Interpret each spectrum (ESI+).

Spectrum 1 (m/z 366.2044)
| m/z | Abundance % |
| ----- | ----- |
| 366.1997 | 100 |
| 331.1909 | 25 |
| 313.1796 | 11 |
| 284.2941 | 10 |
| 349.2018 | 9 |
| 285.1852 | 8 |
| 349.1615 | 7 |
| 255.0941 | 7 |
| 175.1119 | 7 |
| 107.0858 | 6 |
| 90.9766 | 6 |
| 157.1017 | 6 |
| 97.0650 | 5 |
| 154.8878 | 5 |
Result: By mass alone: 157.1017 C12H13+, 107.0858 C8H11+, 97.0650 C6H9O+. Eluted at 8.9 min.

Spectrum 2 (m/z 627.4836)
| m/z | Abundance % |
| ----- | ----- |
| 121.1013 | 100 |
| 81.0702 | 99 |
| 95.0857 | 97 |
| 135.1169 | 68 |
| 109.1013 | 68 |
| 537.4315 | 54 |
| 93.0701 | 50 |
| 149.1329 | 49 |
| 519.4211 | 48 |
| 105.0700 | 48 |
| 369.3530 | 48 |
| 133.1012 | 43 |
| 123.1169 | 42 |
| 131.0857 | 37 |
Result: Main product ions: 121.1013 C9H13+, 81.0702 C6H9+. C36H67O8+; most likely C36H66O8 as [M+H]+. No structure assigned. Eluted at 8.6 min.

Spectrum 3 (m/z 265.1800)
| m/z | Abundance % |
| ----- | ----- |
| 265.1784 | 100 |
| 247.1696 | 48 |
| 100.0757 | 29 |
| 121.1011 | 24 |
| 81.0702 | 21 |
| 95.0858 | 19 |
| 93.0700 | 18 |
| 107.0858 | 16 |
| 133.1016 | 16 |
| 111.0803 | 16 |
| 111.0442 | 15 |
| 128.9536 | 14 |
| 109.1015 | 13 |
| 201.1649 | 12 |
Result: Neutral losses: H2O to 247.1696, CH2O2 + H2O to 201.1649. By mass alone: 133.1016 C10H13+, 121.1011 C9H13+, 111.0803 C7H11O+, 107.0858 C8H11+, 100.0757 C5H10NO+, 95.0858 C7H11+, 93.0700 C7H9+, 81.0702 C6H9+. Eluted at 8.9 min.

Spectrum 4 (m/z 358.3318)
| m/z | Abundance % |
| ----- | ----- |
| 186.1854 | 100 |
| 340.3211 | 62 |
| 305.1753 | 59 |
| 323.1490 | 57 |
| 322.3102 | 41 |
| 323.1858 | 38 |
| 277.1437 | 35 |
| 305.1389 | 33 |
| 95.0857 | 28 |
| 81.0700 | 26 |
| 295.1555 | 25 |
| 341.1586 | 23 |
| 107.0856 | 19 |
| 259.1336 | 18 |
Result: Neutral losses: H2O to 340.3211, 2 H2O to 322.3102. Composition C21H44NO3+; not identified further. Eluted at 6.2 min.

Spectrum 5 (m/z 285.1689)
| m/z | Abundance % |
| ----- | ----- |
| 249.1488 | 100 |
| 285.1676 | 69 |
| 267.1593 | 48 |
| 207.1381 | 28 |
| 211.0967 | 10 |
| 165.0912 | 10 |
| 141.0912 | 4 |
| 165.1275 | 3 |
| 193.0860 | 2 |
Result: Neutral losses: H2O to 267.1593, 2 H2O to 249.1488. By mass alone: 165.0912 C10H13O2+. Eluted at 8.0 min.

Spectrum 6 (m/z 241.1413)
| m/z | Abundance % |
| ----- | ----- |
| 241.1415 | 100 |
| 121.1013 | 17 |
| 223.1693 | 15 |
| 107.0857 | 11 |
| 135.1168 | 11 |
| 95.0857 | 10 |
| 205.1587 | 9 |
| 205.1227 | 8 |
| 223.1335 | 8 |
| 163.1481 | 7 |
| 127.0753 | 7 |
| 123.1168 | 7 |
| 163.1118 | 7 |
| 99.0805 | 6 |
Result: Tentative composition C11H22NaO4+. Eluted at 7.9 min.

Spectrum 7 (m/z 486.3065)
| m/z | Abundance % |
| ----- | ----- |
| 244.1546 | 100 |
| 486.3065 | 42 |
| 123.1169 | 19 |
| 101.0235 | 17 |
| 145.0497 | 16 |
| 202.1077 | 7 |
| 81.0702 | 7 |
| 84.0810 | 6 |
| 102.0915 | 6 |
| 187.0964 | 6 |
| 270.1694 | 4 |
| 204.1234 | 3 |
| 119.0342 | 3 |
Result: Tentative composition C25H44NO8+. Eluted at 7.5 min.
Possible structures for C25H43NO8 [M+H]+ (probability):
- CC(C)OC(=O)CCC(=O)OCCN1C(C)(C)CC(OC(=O)CCC(=O)OC(C)C)CC1(C)C (in silico) 11%
- something else 89%

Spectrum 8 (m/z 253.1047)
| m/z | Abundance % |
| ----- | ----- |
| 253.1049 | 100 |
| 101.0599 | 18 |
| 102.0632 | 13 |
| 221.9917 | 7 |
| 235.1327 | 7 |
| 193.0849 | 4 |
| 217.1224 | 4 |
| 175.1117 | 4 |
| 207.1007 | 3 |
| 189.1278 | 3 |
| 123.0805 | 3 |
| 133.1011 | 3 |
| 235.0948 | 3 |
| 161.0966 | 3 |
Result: Neutral losses: H2O to 235.0948. Composition C11H18NaO5+; not identified further. Another ion of the same compound would help confirm this. Eluted at 5.0 min.

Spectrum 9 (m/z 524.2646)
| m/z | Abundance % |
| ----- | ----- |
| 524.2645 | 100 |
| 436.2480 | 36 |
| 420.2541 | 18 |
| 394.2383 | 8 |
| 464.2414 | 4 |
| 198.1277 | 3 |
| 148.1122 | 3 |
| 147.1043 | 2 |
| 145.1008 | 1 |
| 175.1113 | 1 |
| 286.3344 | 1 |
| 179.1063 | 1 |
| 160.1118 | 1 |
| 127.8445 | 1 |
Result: Tentative composition C30H38NO7+. Eluted at 8.1 min.

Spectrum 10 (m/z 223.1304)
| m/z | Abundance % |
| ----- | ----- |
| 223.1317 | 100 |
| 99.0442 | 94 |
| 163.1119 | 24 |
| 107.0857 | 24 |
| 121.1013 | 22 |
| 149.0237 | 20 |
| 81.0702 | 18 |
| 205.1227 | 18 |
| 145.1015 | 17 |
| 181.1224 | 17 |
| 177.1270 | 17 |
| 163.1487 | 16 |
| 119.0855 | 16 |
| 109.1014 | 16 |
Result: By mass alone: 109.1014 C8H13+, 99.0442 C5H7O2+, 81.0702 C6H9+. Ranked ion formulas (unconfirmed): C11H20NaO3+ 0.11. Eluted at 7.7 min.

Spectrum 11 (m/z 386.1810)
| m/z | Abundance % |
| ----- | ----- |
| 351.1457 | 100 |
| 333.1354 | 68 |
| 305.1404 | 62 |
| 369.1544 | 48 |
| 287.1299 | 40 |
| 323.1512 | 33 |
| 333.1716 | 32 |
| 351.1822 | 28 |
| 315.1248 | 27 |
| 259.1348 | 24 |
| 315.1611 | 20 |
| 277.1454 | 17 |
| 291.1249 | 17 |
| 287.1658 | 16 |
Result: Neutral losses: NH3 to 369.1544. Composition C18H28NO8+; not identified further. A better scan would help confirm this. Eluted at 5.0 min.

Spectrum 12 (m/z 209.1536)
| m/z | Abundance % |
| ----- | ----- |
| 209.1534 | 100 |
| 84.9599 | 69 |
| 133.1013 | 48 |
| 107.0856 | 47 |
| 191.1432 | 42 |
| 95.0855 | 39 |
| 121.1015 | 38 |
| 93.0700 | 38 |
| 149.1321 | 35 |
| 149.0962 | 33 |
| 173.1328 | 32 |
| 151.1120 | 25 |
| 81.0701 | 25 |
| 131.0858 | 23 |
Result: Neutral losses: H2O to 191.1432, 2 H2O to 173.1328, C2H4O2 to 149.1321. Composition C13H21O2+; not identified further. Eluted at 7.4 min.

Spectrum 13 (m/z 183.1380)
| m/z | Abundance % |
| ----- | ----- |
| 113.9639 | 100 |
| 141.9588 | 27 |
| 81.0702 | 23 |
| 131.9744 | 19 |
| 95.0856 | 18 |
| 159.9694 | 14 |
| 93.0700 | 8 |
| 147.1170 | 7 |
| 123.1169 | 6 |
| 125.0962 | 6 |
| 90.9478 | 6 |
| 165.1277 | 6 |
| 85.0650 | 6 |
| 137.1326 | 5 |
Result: C11H19O2+; most likely C11H18O2 as [M+H]+. No structure assigned. Much of the strong signal is not assigned to this ion. Eluted at 7.7 min.

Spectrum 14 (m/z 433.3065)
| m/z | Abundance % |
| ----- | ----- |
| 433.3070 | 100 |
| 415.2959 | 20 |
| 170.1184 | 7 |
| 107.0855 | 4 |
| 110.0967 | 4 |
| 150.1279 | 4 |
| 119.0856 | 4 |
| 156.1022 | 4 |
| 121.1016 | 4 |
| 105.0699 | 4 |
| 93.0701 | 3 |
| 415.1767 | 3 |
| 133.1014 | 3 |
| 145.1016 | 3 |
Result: Neutral losses: H2O to 415.2959. C25H41N2O4+; most likely C25H40N2O4 as [M+H]+. No structure assigned. Eluted at 5.8 min.

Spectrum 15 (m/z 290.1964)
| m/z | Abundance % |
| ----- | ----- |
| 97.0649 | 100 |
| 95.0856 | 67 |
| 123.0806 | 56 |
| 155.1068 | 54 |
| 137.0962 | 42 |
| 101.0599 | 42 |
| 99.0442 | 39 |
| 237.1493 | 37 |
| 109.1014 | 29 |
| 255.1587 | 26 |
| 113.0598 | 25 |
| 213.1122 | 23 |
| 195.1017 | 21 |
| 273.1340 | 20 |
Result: Neutral losses: H2O + NH3 to 255.1587. C14H28NO5+; most likely C14H24O5 as [M+NH4]+. No structure assigned. Eluted at 5.7 min.

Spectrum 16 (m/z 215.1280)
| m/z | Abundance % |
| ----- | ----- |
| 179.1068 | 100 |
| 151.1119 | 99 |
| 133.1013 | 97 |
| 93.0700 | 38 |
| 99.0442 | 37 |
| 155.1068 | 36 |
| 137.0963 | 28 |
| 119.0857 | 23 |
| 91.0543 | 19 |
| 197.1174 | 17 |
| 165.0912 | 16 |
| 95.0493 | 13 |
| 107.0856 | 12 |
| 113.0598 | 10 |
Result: Neutral losses: H2O to 197.1174, 2 H2O to 179.1068, C2H4O2 to 155.1068, CH2O2 + H2O to 151.1119. A weak lead: FA 11:2;O2, C11H18O4, [M+H]+. Eluted at 4.8 min.

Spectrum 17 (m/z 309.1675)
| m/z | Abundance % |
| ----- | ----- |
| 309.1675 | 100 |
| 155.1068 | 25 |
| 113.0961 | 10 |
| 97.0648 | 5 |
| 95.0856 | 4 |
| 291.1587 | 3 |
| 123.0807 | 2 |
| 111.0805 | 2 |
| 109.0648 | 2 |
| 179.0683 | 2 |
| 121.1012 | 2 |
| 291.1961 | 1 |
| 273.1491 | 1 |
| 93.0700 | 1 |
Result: C15H26NaO5+; most likely C15H26O5 as [M+Na]+. No structure assigned. Another ion of the same compound would help confirm this. Eluted at 7.4 min.

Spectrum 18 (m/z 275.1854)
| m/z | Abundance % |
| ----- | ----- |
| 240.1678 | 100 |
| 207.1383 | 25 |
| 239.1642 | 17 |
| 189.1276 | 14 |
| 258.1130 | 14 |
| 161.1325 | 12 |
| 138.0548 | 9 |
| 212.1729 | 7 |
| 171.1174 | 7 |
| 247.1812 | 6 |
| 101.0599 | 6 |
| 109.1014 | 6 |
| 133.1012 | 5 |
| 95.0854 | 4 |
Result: Neutral losses: 2 H2O to 239.1642. Fragments: 239.1642 C14H23O3+, 207.1383 C13H19O2+, 189.1276 C13H17O+. C14H27O5+; most likely C14H26O5 as [M+H]+. No structure assigned. Much of the strong signal is not assigned to this ion. Eluted at 7.2 min.

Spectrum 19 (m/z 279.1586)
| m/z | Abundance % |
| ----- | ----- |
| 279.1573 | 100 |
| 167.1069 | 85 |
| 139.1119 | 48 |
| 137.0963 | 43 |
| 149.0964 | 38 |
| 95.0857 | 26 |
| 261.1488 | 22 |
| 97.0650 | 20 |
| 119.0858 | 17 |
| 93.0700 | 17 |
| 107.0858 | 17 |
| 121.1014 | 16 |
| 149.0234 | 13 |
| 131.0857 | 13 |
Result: Neutral losses: H2O to 261.1488. Ranked ion formulas (unconfirmed): C16H23O4+ 0.89. If C16H23O4+: fragments: 261.1488 C16H21O3+, 167.1069 C10H15O2+, 149.0964 C10H13O+, 139.1119 C9H15O+, 137.0963 C9H13O+, 95.0857 C7H11+. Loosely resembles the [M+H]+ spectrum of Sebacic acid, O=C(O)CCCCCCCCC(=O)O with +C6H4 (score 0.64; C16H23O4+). Eluted at 7.0 min.

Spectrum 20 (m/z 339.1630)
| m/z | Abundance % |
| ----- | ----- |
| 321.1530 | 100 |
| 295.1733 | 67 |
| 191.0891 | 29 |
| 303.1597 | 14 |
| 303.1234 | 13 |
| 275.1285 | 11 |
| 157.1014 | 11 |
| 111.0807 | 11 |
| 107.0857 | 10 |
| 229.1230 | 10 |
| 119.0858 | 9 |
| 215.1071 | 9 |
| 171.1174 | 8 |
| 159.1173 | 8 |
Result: Neutral losses: H2O to 321.1530, CO2 to 295.1733. By mass alone: 171.1174 C13H15+, 159.1173 C12H15+, 157.1014 C12H13+, 119.0858 C9H11+, 111.0807 C7H11O+, 107.0857 C8H11+. Ranked ion formulas (unconfirmed): C18H27O4S+ 0.82. Eluted at 4.9 min.

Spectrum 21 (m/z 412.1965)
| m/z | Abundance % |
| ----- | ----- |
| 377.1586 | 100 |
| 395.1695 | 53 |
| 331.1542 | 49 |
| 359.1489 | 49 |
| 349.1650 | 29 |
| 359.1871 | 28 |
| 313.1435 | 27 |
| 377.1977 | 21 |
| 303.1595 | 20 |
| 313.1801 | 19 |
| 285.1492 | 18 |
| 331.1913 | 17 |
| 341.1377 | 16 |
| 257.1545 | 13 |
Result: Neutral losses: NH3 to 395.1695, H2O + NH3 to 377.1586. Main product ions: 395.1695 C20H27O8+, 359.1489 C20H23O6+, 349.1650 C19H25O6+, 331.1542 C19H23O5+, 313.1435 C19H21O4+, 303.1595 C18H23O4+. C20H30NO8+; most likely C20H26O8 as [M+NH4]+. No structure assigned. Eluted at 6.0 min.

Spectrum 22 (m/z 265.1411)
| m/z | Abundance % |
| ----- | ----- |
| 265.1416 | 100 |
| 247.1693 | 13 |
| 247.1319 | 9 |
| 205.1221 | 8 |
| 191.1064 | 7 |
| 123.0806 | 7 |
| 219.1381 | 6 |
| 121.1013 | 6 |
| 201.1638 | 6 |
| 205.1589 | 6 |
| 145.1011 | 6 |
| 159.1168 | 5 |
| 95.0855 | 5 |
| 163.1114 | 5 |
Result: Neutral losses: H2O to 247.1319. C13H22NaO4+; most likely C13H22O4 as [M+Na]+. No structure assigned. Another ion of the same compound would help confirm this. Eluted at 7.6 min.

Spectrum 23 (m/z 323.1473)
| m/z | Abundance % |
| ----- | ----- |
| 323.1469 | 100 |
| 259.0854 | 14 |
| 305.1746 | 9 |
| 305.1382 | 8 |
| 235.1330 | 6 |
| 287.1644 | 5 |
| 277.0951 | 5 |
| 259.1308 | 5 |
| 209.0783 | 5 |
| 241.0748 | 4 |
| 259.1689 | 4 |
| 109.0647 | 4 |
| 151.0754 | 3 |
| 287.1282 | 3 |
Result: Neutral losses: H2O to 305.1382, CH2O2 + H2O to 259.1308. C15H24NaO6+; most likely C15H24O6 as [M+Na]+. No structure assigned. Another ion of the same compound would help confirm this. Eluted at 6.2 min.

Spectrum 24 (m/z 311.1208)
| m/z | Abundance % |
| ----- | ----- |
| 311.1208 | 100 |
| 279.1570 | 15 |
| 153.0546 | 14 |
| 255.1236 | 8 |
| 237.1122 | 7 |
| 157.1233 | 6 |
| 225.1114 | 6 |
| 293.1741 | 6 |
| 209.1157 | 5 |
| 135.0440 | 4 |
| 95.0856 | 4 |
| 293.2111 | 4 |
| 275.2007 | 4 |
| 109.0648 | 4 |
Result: By mass alone: 153.0546 C8H9O3+, 109.0648 C7H9O+, 95.0856 C7H11+. Eluted at 8.6 min.

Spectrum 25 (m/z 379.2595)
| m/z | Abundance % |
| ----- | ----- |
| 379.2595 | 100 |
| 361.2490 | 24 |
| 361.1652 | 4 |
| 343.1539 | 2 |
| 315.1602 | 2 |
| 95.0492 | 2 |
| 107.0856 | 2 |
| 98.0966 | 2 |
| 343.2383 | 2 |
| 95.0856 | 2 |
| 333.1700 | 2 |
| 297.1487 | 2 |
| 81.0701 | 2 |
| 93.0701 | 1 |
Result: Neutral losses: H2O to 361.2490. Tentative composition C21H35N2O4+. Eluted at 6.4 min.

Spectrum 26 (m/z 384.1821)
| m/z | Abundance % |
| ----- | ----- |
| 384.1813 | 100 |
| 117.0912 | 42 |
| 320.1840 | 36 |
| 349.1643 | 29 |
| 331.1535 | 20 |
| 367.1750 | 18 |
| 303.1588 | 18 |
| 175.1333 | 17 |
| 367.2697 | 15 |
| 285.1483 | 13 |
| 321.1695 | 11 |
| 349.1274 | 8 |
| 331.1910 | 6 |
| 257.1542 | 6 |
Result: By mass alone: 117.0912 C6H13O2+. Eluted at 6.2 min.

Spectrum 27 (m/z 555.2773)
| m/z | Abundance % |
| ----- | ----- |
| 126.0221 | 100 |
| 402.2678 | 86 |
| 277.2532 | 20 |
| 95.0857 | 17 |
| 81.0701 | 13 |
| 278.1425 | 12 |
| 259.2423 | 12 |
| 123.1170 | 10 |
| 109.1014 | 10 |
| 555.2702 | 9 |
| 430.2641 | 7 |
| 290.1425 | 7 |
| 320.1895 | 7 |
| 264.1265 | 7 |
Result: Fragments: 402.2678 C21H40NO4S+, 126.0221 C2H8NO3S+. C24H47N2O8S2+; most likely C24H46N2O8S2 as [M+H]+. No structure assigned. Eluted at 7.2 min.

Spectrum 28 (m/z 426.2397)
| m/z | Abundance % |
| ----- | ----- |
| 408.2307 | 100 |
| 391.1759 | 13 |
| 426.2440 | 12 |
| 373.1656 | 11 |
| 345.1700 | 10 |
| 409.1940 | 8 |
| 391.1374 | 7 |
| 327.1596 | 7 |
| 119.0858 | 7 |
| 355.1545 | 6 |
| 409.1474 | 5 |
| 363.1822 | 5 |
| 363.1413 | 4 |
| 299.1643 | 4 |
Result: Neutral losses: H2O to 408.2307. By mass alone: 119.0858 C9H11+. Ranked ion formulas (unconfirmed): C22H37NO5P+ 0.63. The first would be C22H36NO5P as [M+H]+. Eluted at 5.6 min.

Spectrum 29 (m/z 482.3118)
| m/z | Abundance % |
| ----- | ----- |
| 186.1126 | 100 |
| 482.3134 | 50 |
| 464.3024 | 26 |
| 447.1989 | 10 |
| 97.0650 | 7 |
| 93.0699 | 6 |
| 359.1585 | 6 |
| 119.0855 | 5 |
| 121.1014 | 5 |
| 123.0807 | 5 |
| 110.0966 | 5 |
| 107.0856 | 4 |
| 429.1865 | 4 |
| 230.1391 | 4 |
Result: Neutral losses: H2O to 464.3024. Composition C26H44NO7+; not identified further. A better scan would help confirm this. Eluted at 7.1 min.

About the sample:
Source given for the study: environmental samples
Acquired on: Q Exactive
Preparation in this study: Seawater (200 L) filtered, acidified, solid phase extracted (PPL), eluted; analysed by LC-MS/MS in positive mode, data-dependent acquisition, Q Exactive.
Extract: solid phase extraction (PPL)
Material: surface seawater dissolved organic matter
Setting: pier surface seawater
Data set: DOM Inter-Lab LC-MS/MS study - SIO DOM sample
Tags: DOM, LC-MS/MS, Inter-Lab comparison
Accession: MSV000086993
